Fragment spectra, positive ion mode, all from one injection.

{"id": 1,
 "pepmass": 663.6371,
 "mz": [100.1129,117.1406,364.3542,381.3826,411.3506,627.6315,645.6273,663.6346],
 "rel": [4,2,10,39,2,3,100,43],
 "annotation": ["","","","C24H49N2O+","","","C42H81N2O2+ (loss of H2O)","C42H83N2O3+ precursor"]}
ID: Likely formula C42H82N2O3 ([M+H]+, ion C42H83N2O3+). Likely class: Fatty Acyls. Eluted at 10.2 min.
Candidates, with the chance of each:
  CCCCCCC(O)CCCCCCCCCCC(=O)NCCCCCCNC(=O)CCCCCCCCCCC(O)CCCCCC as [M+H-H2O]+, p=6%
  CCCCCCCCC=CCCCCCCCC(=O)NCCCCCCNC(=O)CCCCCCCCCCC(O)CCCCCC as [M+H]+ (in silico), p=6%
  other, p=88%

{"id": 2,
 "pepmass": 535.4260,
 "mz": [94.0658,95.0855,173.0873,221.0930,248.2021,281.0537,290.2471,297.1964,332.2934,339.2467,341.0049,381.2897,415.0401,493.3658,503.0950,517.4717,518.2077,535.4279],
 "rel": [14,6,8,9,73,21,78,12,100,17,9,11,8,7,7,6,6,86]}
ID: Fragments with one fitting formula: 95.0855 C7H11+, 94.0658 C6H8N+. Eluted at 10.2 min.

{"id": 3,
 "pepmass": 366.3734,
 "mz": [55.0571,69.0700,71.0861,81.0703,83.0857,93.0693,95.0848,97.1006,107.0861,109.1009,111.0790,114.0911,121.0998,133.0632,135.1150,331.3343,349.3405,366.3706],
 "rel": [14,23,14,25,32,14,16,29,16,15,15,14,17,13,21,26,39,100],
 "annotation": ["","C5H9+","C5H11+","C6H9+","C6H11+","C7H9+","C7H11+","C7H13+","C8H11+","C8H13+","","C6H12NO+","","","","C24H43+ (loss of H2O + NH3)","","C24H48NO+ precursor"]}
ID: The ion is C24H48NO+. Likely class: Fatty Acyls. Eluted at 10.2 min.

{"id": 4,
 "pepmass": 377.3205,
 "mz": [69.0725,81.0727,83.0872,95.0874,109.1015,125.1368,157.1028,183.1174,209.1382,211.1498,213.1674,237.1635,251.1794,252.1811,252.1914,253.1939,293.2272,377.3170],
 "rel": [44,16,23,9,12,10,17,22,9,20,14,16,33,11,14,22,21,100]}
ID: Fragments with one fitting formula: 109.1015 C8H13+. Eluted at 10.2 min.

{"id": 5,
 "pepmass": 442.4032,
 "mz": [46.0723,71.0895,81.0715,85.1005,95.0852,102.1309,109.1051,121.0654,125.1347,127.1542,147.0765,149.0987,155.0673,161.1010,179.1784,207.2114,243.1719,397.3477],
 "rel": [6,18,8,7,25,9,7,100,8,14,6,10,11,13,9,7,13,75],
 "annotation": ["","","","C6H13+","C7H11+","","","C8H9O+","","","","","","","C13H23+","C15H27+","","C28H45O+ (loss of C2H7N)"]}
ID: Ion formula probably C30H52NO+. A better scan would help confirm this. Eluted at 10.2 min.
Candidates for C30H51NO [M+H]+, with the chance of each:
  C=C(C)C1CCC2(CN)CCC3(C)C(CCC4C5(C)CCC(O)C(C)(C)C5CCC43C)C12, p=7%
  CC1(C)CCC2(CN)CCC3(C)C(=CCC4C5(C)CCC(O)C(C)(C)C5CCC43C)C2C1, p=6%
  C=C(C)C1CCC2(CO)CCC3(C)C(CCC4C5(C)CCC(N)C(C)(C)C5CCC43C)C12, p=6%
  CC1(CO)CCC2(C)CCC3(C)C(=CCC4C5(C)CCCNC(C)(C)C5CCC43C)C2C1, p=4%
  other, p=77%

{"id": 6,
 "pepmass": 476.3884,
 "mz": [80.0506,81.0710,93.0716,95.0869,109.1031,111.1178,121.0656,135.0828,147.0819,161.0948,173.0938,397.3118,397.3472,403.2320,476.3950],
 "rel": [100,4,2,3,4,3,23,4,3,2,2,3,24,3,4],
 "annotation": ["C5H6N+","C6H9+","","","","","C8H9O+","","","","","","","",""]}
ID: Ion formula probably C31H51NNaO+. Another ion of the same compound would help confirm this. Eluted at 10.2 min.

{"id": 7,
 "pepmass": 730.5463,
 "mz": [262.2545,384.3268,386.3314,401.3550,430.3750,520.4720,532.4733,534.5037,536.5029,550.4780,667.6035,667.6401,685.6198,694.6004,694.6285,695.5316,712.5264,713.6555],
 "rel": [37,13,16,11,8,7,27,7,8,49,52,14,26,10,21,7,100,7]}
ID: Ion formula probably C40H76NO10+. A better scan would help confirm this. Eluted at 10.2 min.

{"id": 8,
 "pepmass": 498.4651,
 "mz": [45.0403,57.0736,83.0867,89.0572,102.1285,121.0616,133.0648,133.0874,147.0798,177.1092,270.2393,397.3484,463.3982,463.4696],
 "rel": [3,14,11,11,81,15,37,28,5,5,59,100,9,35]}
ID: Fragments with one fitting formula: 102.1285 C6H16N+, 83.0867 C6H11+. Eluted at 10.2 min.

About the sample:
Instrument: TripleTOF 5600
Study design: Untargeted metabolomics of soil samples was used to study how soil metabolites change under different nitrogen deposition conditions.
Run type: pooled QC
Method: positive mode, TripleTOF 5600
Data set: Nitrogen deposition soil samples
